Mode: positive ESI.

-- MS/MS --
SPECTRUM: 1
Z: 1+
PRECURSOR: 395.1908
155.0703 ... 100 C8H11O3+ / 99.0440 ... 31 C5H7O2+ / 95.0492 ... 24 C6H7O+
173.0807 ... 13 C8H13O4+ / 125.0596 ... 13 C7H9O2+ / 127.0752 ... 10 C7H11O2+
141.0544 ... 9 C7H9O3+ / 75.0442 ... 4 / 81.0336 ... 4
156.0739 ... 4 / 140.1431 ... 3 / 58.0656 ... 3
85.0285 ... 3 / 372.3674 ... 2 / 71.0495 ... 2
-> Ion C17H31O10+, likely [M+H]+ of C17H30O10; structure open. Elutes at 379 s.
Candidates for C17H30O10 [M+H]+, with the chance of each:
- COCC1OC(OC2C3COC(O3)C(OC)C2OC)C(OC)C(OC)C1O (in silico), p=10%
- COCC1OC(OC2C3COC(O3)C(O)C2OC)C(OC)C(OC)C1OC (in silico), p=3%
- COCC1OC(OC2C=C(OC)C(O)OC2CO)C(OC)C(OC)C1OC, p=3%
- COCC1OC(OC2C3COC(O3)C(OC)C2OC)C(O)C(OC)C1OC (in silico), p=3%
- not listed, p=81%

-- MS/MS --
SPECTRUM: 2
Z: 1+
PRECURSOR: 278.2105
219.1744 ... 100 C15H23O+ (loss of C2H5NO) / 80.9481 ... 27 / 163.1115 ... 9 C11H15O+
59.0496 ... 6 C3H7O+ / 204.0432 ... 5 / 219.0571 ... 5
259.0866 ... 5 / 232.8561 ... 5 / 149.0236 ... 5
222.1485 ... 4 C13H20NO2+ (loss of C4H8) / 170.0392 ... 4
-> Ion formula probably C17H28NO2+. Elutes at 380 s.

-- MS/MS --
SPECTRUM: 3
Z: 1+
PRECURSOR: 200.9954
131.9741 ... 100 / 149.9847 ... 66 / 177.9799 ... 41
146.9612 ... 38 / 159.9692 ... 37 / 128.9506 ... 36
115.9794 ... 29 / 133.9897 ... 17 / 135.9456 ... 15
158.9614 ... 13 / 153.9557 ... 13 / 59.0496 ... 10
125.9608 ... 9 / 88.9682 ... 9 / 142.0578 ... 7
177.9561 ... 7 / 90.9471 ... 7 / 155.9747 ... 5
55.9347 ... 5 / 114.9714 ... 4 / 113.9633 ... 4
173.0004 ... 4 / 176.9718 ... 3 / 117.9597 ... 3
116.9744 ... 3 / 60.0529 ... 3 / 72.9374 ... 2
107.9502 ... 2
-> Reads as inorganic or metal-containing ion. Elutes at 380 s.

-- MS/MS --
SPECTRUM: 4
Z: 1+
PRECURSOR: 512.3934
312.2888 ... 100 C19H38NO2+ / 255.2318 ... 56 C16H31O2+ / 512.3940 ... 46 C29H54NO6+ (precursor)
123.1168 ... 45 C9H15+ / 102.0912 ... 28 C5H12NO+ / 81.0699 ... 12 C6H9+
313.2923 ... 11 / 256.2344 ... 7 / 338.3041 ... 6 C21H40NO2+
84.0809 ... 4 C5H10N+ / 95.0856 ... 2
-> Ion C29H54NO6+, likely [M+H]+ of C29H53NO6; structure open. Elutes at 382 s.
Candidates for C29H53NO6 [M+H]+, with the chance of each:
- CCCCCCCCCCCCCC(=O)OCCN1C(C)(C)CC(OC(=O)CCC(=O)O)CC1(C)C (in silico), p=17%
- not listed, p=83%

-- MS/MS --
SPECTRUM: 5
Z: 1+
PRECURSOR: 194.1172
194.1173 ... 100 C11H16NO2+ (precursor) / 135.0440 ... 57 C8H7O2+ (loss of C3H9N) / 58.0656 ... 17 C3H8N+
112.9665 ... 3 / 111.9679 ... 2 / 136.0476 ... 2
149.0593 ... 2 / 155.9746 ... 2 / 107.0491 ... 2
125.9640 ... 2 / 170.9727 ... 1 / 129.9788 ... 1
-> Tentatively (4-carboxyphenyl)methyl-trimethylazanium, C[N+](C)(C)Cc1ccc(C(=O)O)cc1 (C11H16NO2, [M]+). Elutes at 385 s.
Candidates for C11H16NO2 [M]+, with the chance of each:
- (4-carboxyphenyl)methyl-trimethylazanium, C[N+](C)(C)Cc1ccc(C(=O)O)cc1, p=57%
- (3-carboxyphenyl)methyl-trimethylazanium, C[N+](C)(C)Cc1cccc(C(=O)O)c1, p=6%
- not listed, p=37%

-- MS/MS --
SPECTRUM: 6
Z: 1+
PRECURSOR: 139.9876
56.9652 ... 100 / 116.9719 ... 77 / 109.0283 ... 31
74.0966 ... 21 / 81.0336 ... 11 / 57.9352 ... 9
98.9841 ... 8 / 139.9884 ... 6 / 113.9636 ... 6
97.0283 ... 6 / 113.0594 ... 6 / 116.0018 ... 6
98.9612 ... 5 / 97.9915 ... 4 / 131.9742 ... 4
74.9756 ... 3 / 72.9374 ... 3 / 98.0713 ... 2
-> Reads as inorganic or metal-containing ion. This scan alone may not settle the call. Elutes at 386 s.

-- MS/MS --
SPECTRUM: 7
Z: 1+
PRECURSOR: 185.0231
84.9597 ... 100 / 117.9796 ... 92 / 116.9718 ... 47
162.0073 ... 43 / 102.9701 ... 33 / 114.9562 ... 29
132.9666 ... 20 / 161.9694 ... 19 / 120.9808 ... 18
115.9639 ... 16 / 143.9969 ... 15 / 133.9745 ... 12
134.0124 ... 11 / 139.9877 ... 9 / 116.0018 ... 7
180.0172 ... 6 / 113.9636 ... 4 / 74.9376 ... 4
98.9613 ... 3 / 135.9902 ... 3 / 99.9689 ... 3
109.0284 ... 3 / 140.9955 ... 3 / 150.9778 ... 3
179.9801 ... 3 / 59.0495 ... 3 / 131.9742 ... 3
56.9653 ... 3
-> Reads as inorganic or metal-containing ion. Elutes at 387 s.

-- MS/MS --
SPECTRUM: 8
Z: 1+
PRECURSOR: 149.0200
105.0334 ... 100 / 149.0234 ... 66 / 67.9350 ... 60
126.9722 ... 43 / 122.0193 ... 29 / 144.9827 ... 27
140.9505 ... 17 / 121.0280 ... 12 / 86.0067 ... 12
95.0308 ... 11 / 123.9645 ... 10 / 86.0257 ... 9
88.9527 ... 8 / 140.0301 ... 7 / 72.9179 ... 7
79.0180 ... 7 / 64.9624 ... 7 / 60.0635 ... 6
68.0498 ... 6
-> Small ions: 79.0180 C5H3O+. No formula scored well. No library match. Elutes at 388 s.

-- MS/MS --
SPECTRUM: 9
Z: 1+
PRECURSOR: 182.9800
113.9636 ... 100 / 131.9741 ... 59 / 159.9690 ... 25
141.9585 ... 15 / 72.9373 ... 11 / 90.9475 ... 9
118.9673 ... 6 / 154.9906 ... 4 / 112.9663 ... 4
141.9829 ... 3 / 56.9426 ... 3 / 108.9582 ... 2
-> Reads as inorganic or metal-containing ion. Elutes at 388 s.

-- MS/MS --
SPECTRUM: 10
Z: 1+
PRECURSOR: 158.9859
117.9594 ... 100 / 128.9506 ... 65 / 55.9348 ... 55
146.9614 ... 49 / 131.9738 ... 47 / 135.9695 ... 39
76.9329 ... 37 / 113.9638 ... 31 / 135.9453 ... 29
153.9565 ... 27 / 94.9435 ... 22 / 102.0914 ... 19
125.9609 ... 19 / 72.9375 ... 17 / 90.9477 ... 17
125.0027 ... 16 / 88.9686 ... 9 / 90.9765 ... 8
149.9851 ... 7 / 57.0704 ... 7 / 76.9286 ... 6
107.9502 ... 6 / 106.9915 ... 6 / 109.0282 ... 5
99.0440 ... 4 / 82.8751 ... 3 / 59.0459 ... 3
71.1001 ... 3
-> Reads as inorganic or metal-containing ion. Elutes at 389 s.

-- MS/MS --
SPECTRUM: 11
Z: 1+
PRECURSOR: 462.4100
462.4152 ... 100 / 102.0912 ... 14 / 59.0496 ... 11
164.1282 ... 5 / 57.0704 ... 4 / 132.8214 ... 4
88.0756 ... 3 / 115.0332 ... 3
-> Small ions: 164.1282 C7H18NO3+, 102.0912 C5H12NO+, 88.0756 C4H10NO+, 59.0496 C3H7O+, 57.0704 C4H9+. No formula scored well. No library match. Elutes at 390 s.

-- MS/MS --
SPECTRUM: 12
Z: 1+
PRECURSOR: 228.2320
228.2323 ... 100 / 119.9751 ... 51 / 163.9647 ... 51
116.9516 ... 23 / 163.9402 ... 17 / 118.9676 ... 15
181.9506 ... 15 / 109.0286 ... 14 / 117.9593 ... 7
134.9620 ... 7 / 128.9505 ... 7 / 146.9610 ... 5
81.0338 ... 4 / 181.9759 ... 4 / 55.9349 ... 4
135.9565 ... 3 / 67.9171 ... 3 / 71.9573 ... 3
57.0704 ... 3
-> Reads as inorganic or metal-containing ion. Elutes at 393 s.

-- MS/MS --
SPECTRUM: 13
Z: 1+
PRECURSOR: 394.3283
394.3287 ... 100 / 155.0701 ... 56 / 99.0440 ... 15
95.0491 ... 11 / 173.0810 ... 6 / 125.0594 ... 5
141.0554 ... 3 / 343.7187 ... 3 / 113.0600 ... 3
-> Ion formula probably C22H45NNaO3+. Another ion of the same compound would help confirm this. Elutes at 395 s.

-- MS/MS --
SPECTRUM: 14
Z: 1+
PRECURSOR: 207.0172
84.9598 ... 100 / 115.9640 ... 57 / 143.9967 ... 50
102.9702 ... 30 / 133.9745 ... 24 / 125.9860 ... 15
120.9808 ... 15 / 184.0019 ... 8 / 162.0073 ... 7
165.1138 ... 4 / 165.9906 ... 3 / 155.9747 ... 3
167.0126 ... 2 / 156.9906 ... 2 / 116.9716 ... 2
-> Reads as inorganic or metal-containing ion. Elutes at 396 s.

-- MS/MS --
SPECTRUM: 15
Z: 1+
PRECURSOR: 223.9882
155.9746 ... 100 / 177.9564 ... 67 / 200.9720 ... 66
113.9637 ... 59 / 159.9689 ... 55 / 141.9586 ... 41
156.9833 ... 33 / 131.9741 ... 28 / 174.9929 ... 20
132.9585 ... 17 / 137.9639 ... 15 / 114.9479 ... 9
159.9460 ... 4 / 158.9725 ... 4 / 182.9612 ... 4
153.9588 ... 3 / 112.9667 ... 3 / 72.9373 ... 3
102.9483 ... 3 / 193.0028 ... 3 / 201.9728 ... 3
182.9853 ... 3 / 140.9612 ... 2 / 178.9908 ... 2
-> Reads as inorganic or metal-containing ion. Elutes at 397 s.

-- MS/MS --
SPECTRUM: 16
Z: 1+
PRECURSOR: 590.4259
89.0597 ... 100 / 133.0859 ... 51 / 71.0858 ... 38 C5H11+
291.2309 ... 35 C19H31O2+ / 57.0703 ... 25 C4H9+ / 247.2048 ... 23 C17H27O+
87.0440 ... 18 C4H7O2+ / 121.0645 ... 11 C8H9O+ / 177.1126 ... 10
165.0910 ... 9 C10H13O2+ / 426.1869 ... 5 / 270.9450 ... 5
188.7812 ... 5
-> Tentatively CCCCCCCCCc1ccc(OCCOCCOCCOCCOCCOCCOCCOCCO)cc1 or a related isomer (C31H56O9, [M+NH4]+). Class: Phenol ethers. Elutes at 398 s.
Candidates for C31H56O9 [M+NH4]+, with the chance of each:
- CCCCCCCCCc1ccc(OCCOCCOCCOCCOCCOCCOCCOCCO)cc1, p=42%
- CCCCCCC(C)(C)c1ccc(OCCOCCOCCOCCOCCOCCOCCOCCO)cc1, p=7%
- CCC(C)CCC(CC)c1ccc(OCCOCCOCCOCCOCCOCCOCCOCCO)cc1, p=3%
- not listed, p=48%

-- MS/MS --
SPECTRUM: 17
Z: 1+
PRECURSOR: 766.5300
89.0596 ... 100 C4H9O2+ / 133.0859 ... 66 C6H13O3+ / 71.0858 ... 37 C5H11+
87.0441 ... 30 C4H7O2+ / 291.2312 ... 26 C19H31O2+ / 85.1013 ... 24 C6H13+
247.2057 ... 19 C17H27O+ / 177.1118 ... 17 C8H17O4+ / 57.0703 ... 15 C4H9+
121.0646 ... 12 C8H9O+ / 131.0704 ... 12 C6H11O3+ / 147.0805 ... 6 C10H11O+
447.3468 ... 5 / 175.0961 ... 4 C8H15O4+ / 335.2586 ... 4
209.1161 ... 4 / 128.8538 ... 3 / 163.1115 ... 3
148.0862 ... 3 / 103.8927 ... 3 / 65.0775 ... 2
-> Tentatively CCCCCCCCCc1ccc(OCCOCCOCCOCCOCCOCCOCCOCCOCCOCCOCCOCCO)cc1 or a related isomer (C39H72O13, [M+NH4]+). Class: Phenol ethers. Elutes at 398 s.
Candidates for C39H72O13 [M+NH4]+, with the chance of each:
- CCCCCCCCCc1ccc(OCCOCCOCCOCCOCCOCCOCCOCCOCCOCCOCCOCCO)cc1, p=34%
- CCCCCCC(C)(C)c1ccc(OCCOCCOCCOCCOCCOCCOCCOCCOCCOCCOCCOCCO)cc1, p=10%
- CCC(C)CCC(CC)c1ccc(OCCOCCOCCOCCOCCOCCOCCOCCOCCOCCOCCOCCO)cc1, p=6%
- CCCCC(CCCC)c1ccc(OCCOCCOCCOCCOCCOCCOCCOCCOCCOCCOCCOCCO)cc1, p=3%
- not listed, p=47%

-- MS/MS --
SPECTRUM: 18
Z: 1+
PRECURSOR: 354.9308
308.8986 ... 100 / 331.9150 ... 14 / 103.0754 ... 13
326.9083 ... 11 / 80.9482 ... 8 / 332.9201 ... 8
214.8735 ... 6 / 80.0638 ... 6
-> Reads as inorganic or metal-containing ion. Elutes at 399 s.

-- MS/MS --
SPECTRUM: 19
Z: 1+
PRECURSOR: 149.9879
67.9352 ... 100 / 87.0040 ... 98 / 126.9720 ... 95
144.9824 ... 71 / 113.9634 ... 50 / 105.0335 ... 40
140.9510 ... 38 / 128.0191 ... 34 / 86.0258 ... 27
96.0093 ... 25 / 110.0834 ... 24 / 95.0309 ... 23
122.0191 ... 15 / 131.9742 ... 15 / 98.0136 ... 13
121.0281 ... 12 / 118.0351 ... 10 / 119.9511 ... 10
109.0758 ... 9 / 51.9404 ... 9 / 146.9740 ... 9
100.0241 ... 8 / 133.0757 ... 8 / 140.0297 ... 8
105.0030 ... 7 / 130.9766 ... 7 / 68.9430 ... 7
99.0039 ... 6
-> Reads as inorganic or metal-containing ion. This scan alone may not settle the call. Elutes at 399 s.

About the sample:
Source: Homo sapiens
MS platform: Q Exactive
Preparation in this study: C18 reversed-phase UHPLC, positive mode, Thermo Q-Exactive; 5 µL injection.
Run details: method: C18 reversed-phase, positive mode, Q Exactive; time: waking
Project: SEED - - part 1 Jan 2018
Accession: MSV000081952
